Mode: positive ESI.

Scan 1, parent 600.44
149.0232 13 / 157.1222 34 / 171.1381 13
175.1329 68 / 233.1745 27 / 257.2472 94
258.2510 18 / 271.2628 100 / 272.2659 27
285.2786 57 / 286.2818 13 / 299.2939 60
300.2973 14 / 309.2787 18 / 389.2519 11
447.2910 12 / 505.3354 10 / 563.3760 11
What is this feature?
Not annotated. RT = 50.3 min

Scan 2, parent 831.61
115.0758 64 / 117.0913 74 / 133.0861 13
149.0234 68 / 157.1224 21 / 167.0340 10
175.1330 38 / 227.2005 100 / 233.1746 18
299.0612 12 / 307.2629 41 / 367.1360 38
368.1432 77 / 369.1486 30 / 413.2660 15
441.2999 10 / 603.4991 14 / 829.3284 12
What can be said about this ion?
By mass alone: 117.0913 C6H13O2+, 115.0758 C6H11O2+. RT = 50.4 min

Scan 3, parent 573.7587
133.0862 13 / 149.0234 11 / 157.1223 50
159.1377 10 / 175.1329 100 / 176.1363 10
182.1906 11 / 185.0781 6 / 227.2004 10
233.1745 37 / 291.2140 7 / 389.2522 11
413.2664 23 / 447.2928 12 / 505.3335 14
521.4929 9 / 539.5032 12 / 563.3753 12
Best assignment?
Not annotated. RT = 50.4 min

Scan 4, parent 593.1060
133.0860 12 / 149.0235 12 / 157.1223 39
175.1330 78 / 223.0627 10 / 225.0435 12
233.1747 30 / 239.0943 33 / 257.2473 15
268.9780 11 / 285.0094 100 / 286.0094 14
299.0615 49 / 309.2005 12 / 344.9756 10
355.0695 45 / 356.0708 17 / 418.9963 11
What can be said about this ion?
Reads as siloxane background ion. Confidence 0.95. RT = 50.3 min

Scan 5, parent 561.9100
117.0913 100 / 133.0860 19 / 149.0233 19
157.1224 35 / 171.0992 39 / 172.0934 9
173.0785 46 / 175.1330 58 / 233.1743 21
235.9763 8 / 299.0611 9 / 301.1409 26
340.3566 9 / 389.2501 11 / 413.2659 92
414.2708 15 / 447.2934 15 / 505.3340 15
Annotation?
By mass alone: 117.0913 C6H13O2+. RT = 50.4 min

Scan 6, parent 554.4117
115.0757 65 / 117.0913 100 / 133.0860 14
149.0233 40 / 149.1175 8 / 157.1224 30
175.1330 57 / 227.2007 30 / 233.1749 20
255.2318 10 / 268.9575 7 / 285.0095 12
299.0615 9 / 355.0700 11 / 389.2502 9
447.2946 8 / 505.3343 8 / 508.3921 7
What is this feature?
By mass alone: 149.1175 C7H17O3+, 117.0913 C6H13O2+, 115.0757 C6H11O2+. RT = 50.5 min

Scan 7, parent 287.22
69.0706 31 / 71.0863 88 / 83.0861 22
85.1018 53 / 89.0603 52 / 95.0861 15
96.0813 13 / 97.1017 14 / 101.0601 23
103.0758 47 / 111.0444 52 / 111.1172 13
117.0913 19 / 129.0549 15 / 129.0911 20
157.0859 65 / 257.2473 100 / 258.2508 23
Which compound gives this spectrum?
By mass alone: 129.0549 C6H9O3+, 117.0913 C6H13O2+, 96.0813 C6H10N+, 85.1018 C6H13+, 83.0861 C6H11+, 71.0863 C5H11+, 69.0706 C5H9+. RT = 50.4 min

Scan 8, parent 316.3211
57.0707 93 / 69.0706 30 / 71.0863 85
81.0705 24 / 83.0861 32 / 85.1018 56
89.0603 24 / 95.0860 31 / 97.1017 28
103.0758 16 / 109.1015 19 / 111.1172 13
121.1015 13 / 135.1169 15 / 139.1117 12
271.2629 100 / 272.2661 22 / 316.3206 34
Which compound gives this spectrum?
By mass alone: 111.1172 C8H15+, 109.1015 C8H13+, 103.0758 C5H11O2+, 97.1017 C7H13+, 95.0860 C7H11+, 89.0603 C4H9O2+, 85.1018 C6H13+, 83.0861 C6H11+, 81.0705 C6H9+, 71.0863 C5H11+, 69.0706 C5H9+, 57.0707 C4H9+. RT = 50.3 min

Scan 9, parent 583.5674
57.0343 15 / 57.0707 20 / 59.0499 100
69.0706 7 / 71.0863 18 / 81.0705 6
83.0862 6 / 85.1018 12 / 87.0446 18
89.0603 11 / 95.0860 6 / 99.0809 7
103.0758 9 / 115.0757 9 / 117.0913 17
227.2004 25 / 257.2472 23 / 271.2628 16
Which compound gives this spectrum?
By mass alone: 117.0913 C6H13O2+, 115.0757 C6H11O2+, 103.0758 C5H11O2+, 99.0809 C6H11O+, 95.0860 C7H11+, 89.0603 C4H9O2+, 87.0446 C4H7O2+, 85.1018 C6H13+, 83.0862 C6H11+, 81.0705 C6H9+, 71.0863 C5H11+, 69.0706 C5H9+, 59.0499 C3H7O+, 57.0707 C4H9+, 57.0343 C3H5O+. RT = 50.3 min

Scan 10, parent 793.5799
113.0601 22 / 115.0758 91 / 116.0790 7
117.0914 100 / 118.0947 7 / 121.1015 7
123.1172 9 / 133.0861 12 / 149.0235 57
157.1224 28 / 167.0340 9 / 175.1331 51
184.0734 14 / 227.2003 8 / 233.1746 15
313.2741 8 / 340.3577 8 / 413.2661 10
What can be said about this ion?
By mass alone: 123.1172 C9H15+, 121.1015 C9H13+, 117.0914 C6H13O2+, 115.0758 C6H11O2+, 113.0601 C6H9O2+. RT = 50.5 min

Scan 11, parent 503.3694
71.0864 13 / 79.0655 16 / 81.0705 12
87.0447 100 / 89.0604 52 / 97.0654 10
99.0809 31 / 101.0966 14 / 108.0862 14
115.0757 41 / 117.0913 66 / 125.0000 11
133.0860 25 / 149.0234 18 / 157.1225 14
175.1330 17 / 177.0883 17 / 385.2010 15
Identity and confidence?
By mass alone: 117.0913 C6H13O2+, 115.0757 C6H11O2+, 101.0966 C6H13O+, 99.0809 C6H11O+, 97.0654 C6H9O+, 89.0604 C4H9O2+, 87.0447 C4H7O2+, 81.0705 C6H9+, 71.0864 C5H11+. RT = 50.5 min

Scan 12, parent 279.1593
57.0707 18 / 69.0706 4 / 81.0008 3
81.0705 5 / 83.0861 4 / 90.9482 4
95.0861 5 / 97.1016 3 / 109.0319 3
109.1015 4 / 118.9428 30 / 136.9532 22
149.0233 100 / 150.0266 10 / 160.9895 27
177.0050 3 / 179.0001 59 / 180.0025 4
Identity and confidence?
By mass alone: 95.0861 C7H11+, 81.0705 C6H9+, 57.0707 C4H9+. RT = 50.4 min

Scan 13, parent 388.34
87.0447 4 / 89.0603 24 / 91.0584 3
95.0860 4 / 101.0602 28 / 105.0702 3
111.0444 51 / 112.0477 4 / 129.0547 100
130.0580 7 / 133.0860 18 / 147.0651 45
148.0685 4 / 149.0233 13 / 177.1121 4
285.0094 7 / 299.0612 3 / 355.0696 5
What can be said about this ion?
By mass alone: 111.0444 C6H7O2+, 101.0602 C5H9O2+, 89.0603 C4H9O2+. RT = 50.2 min

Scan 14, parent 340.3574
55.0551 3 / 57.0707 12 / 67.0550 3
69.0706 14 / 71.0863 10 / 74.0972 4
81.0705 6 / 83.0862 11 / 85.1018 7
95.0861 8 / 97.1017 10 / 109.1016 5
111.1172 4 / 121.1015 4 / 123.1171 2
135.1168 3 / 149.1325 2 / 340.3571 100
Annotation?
By mass alone: 123.1171 C9H15+, 121.1015 C9H13+, 111.1172 C8H15+, 109.1016 C8H13+, 97.1017 C7H13+, 95.0861 C7H11+, 85.1018 C6H13+, 83.0862 C6H11+, 81.0705 C6H9+, 74.0972 C4H12N+, 71.0863 C5H11+, 69.0706 C5H9+, 67.0550 C5H7+. RT = 50.3 min

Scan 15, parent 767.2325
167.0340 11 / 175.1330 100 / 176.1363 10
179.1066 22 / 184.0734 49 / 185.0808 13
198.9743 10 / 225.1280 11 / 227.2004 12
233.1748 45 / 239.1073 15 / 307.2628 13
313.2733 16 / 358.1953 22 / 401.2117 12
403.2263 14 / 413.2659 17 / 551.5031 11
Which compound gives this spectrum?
No confident match or formula. RT = 50.5 min

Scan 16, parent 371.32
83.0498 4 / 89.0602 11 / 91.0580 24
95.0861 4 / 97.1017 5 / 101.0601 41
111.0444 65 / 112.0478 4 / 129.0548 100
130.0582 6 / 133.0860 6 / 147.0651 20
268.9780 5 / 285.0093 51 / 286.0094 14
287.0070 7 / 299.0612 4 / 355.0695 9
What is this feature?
By mass alone: 129.0548 C6H9O3+, 111.0444 C6H7O2+, 101.0601 C5H9O2+, 89.0602 C4H9O2+. RT = 50.3 min

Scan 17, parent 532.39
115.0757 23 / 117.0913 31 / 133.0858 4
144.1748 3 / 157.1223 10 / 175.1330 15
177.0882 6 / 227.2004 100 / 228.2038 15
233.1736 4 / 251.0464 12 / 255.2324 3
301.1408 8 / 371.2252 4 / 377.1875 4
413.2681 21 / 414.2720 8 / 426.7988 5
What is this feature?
By mass alone: 117.0913 C6H13O2+, 115.0757 C6H11O2+. RT = 50.4 min

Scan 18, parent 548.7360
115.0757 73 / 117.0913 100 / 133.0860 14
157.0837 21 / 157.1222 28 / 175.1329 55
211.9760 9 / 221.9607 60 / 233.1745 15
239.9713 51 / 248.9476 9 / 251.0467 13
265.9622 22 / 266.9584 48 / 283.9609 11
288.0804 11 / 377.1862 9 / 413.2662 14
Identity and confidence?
By mass alone: 117.0913 C6H13O2+, 115.0757 C6H11O2+. RT = 50.4 min

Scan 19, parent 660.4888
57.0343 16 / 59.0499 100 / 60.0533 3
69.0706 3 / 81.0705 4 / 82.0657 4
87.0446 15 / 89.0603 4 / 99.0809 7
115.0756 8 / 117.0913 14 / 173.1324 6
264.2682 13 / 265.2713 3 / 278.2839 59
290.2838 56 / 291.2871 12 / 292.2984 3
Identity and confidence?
By mass alone: 117.0913 C6H13O2+, 115.0756 C6H11O2+, 99.0809 C6H11O+, 87.0446 C4H7O2+, 59.0499 C3H7O+, 57.0343 C3H5O+. RT = 50.4 min

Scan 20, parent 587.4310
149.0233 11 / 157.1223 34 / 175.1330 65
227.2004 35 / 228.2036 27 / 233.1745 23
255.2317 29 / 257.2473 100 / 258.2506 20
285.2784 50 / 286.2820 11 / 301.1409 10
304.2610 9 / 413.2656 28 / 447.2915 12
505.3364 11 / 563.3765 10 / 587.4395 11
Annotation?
No confident match or formula. RT = 50.4 min

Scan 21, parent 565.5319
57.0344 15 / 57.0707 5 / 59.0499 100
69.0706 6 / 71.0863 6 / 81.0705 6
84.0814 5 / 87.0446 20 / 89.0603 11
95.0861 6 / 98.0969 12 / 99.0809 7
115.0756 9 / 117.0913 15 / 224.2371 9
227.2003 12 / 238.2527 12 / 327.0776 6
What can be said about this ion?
By mass alone: 117.0913 C6H13O2+, 115.0756 C6H11O2+, 99.0809 C6H11O+, 98.0969 C6H12N+, 95.0861 C7H11+, 89.0603 C4H9O2+, 87.0446 C4H7O2+, 84.0814 C5H10N+, 81.0705 C6H9+, 71.0863 C5H11+, 69.0706 C5H9+, 59.0499 C3H7O+, 57.0707 C4H9+. RT = 50.4 min

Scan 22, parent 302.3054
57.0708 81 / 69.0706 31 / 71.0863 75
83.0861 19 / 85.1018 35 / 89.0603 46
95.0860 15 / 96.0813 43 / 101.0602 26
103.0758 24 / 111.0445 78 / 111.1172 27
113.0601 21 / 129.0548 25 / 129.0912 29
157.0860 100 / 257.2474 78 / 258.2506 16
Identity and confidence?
By mass alone: 103.0758 C5H11O2+, 101.0602 C5H9O2+, 96.0813 C6H10N+, 95.0860 C7H11+, 89.0603 C4H9O2+, 85.1018 C6H13+, 83.0861 C6H11+, 71.0863 C5H11+, 69.0706 C5H9+. RT = 50.4 min

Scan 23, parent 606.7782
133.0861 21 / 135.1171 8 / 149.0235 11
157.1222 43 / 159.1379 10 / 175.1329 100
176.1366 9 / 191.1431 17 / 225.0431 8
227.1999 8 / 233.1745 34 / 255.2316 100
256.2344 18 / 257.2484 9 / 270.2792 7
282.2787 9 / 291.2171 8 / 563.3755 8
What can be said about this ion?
By mass alone: 135.1171 C10H15+. RT = 50.3 min

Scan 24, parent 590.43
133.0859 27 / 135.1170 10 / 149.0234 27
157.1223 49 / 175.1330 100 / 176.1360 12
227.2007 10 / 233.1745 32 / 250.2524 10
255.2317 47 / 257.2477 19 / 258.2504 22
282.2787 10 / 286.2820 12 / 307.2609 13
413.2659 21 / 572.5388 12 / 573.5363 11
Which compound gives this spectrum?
By mass alone: 135.1170 C10H15+. RT = 50.3 min

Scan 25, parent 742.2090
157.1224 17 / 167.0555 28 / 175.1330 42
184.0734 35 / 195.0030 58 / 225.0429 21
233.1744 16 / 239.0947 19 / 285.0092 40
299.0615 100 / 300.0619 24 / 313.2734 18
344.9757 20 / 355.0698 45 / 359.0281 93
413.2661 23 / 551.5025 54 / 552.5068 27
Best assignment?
Reads as siloxane background ion. Confidence 0.95. RT = 50.5 min

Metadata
Sample origin: Entotheonella (enriched from Theonella swinhoei)
Mass spectrometer: Q Exactive
Project: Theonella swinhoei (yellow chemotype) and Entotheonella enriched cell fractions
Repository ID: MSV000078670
